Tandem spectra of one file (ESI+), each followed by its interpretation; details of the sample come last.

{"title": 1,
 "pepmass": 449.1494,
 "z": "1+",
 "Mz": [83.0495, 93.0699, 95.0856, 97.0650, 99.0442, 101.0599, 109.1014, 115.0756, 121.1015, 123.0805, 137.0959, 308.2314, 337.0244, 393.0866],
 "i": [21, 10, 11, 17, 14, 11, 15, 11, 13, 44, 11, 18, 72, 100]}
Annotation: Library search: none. Candidate ion formulas, none certain: C20H25N4O6S+, score 0.58; C28H21N2O4+, score 0.11. The first would be C20H24N4O6S as [M+H]+. Assuming C20H25N4O6S+: peaks explained: 393.0866 C16H17N4O6S+, 337.0244 C12H9N4O6S+, 115.0756 C6H11O2+, 109.1014 C8H13+, 101.0599 C5H9O2+, 99.0442 C5H7O2+, 97.0650 C6H9O+, 95.0856 C7H11+, 93.0699 C7H9+, 83.0495 C5H7O+. Neutral losses: C4H8 to 393.0866. RT 8.9 min.

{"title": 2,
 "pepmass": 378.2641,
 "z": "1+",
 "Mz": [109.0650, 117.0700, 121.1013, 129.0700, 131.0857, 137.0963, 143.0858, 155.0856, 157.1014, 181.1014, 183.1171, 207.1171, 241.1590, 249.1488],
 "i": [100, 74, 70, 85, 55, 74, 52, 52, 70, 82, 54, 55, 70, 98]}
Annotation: Ion C22H36NO4+, likely [M+NH4]+ of C22H32O4; structure open. RT 8.9 min.
Fragment ions: m/z 109.0650 C7H9O+; m/z 117.0700 C9H9+; m/z 129.0700 C10H9+; m/z 131.0857 C10H11+; m/z 143.0858 C11H11+; m/z 155.0856 C12H11+; m/z 157.1014 C12H13+; m/z 181.1014 C14H13+ (loss of C8H23NO4); m/z 183.1171 C14H15+ (loss of C8H21NO4); m/z 207.1171 C16H15+ (loss of C6H21NO4); m/z 249.1488 C15H21O3+ (loss of C7H15NO)

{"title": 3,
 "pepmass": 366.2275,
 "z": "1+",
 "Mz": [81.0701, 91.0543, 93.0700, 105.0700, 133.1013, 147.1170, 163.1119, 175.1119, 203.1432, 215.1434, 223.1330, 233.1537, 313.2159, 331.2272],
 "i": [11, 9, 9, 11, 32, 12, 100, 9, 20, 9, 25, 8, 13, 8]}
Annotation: Tentative composition C20H32NO5+. RT 8.9 min.
Fragment ions: m/z 81.0701 C6H9+; m/z 91.0543 C7H7+; m/z 93.0700 C7H9+; m/z 105.0700 C8H9+; m/z 147.1170 C11H15+; m/z 163.1119 C11H15O+; m/z 175.1119 C12H15O+ (loss of C8H17NO4); m/z 203.1432 C14H19O+ (loss of C6H13NO4); m/z 215.1434 C15H19O+ (loss of C5H13NO4); m/z 223.1330 C13H19O3+ (loss of C7H13NO2); m/z 233.1537 C15H21O2+ (loss of C5H11NO3)

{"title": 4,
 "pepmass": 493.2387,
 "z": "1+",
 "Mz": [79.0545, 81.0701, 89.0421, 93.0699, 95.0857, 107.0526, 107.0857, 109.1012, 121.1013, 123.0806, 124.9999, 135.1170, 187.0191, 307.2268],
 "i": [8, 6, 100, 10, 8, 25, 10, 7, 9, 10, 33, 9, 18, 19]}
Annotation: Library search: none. No formula scored well. By mass alone: 135.1170 C10H15+, 109.1012 C8H13+, 107.0857 C8H11+, 95.0857 C7H11+, 93.0699 C7H9+, 81.0701 C6H9+, 79.0545 C6H7+. RT 9.0 min.

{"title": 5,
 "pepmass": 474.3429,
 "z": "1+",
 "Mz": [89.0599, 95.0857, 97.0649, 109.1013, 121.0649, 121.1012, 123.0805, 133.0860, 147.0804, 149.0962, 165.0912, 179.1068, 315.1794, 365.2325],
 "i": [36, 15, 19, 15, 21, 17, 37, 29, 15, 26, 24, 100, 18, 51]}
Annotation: Tentative composition C25H48NO7+. This spectrum alone may not be enough to confirm it. RT 9.0 min.
Fragment ions: m/z 95.0857 C7H11+; m/z 97.0649 C6H9O+; m/z 109.1013 C8H13+; m/z 121.0649 C8H9O+; m/z 147.0804 C10H11O+; m/z 149.0962 C10H13O+; m/z 165.0912 C10H13O2+; m/z 179.1068 C11H15O2+

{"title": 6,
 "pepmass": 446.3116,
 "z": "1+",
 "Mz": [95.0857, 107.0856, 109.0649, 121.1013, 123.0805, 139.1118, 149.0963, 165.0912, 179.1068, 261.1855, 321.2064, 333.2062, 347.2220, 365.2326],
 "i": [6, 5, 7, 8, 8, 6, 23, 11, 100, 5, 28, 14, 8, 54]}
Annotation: Ion C23H44NO7+, likely [M+NH4]+ of C23H40O7; structure open. RT 9.0 min.
Fragment ions: m/z 95.0857 C7H11+; m/z 107.0856 C8H11+; m/z 109.0649 C7H9O+; m/z 139.1118 C9H15O+; m/z 149.0963 C10H13O+; m/z 165.0912 C10H13O2+; m/z 179.1068 C11H15O2+; m/z 333.2062 C20H29O4+ (loss of C3H15NO3); m/z 347.2220 C21H31O4+ (loss of C2H13NO3); m/z 365.2326 C21H33O5+ (loss of C2H11NO2)

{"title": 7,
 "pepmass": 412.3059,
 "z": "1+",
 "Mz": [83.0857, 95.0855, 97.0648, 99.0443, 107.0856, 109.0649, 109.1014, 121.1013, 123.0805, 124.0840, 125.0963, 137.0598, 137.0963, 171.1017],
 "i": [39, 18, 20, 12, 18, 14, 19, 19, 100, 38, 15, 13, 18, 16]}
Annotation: Ion C23H42NO5+, likely [M+NH4]+ of C23H38O5; structure open. RT 9.1 min.
Fragment ions: m/z 83.0857 C6H11+; m/z 95.0855 C7H11+; m/z 97.0648 C6H9O+; m/z 99.0443 C5H7O2+; m/z 107.0856 C8H11+; m/z 109.0649 C7H9O+; m/z 109.1014 C8H13+; m/z 125.0963 C8H13O+; m/z 137.0598 C8H9O2+; m/z 171.1017 C9H15O3+

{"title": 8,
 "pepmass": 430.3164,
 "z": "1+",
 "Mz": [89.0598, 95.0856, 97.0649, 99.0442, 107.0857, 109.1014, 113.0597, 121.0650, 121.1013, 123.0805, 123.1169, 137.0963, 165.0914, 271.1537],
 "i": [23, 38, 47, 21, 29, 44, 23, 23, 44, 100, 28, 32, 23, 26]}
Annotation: Tentative composition C23H44NO6+. Another ion of the same compound would help confirm this. RT 9.1 min.
Fragment ions: m/z 95.0856 C7H11+; m/z 97.0649 C6H9O+; m/z 99.0442 C5H7O2+; m/z 107.0857 C8H11+; m/z 109.1014 C8H13+; m/z 113.0597 C6H9O2+; m/z 121.0650 C8H9O+; m/z 123.1169 C9H15+; m/z 165.0914 C10H13O2+; m/z 271.1537 C14H23O5+ (loss of C9H21NO)

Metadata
Source: Pseudo-nitzschia cuspidata
MS platform: Q Exactive
Study design: Cultures of the diatom Pseudo-nitzschia cuspidata treated with jasmonic acid were analysed by LC-MS on a Q Exactive, alongside domoic acid and related standards, blanks and QC runs.
Treatment: jasmonic acid
Method: Q Exactive
Title: 220420 PcuspJA EnvMetabOrbi
Tags: Ocean
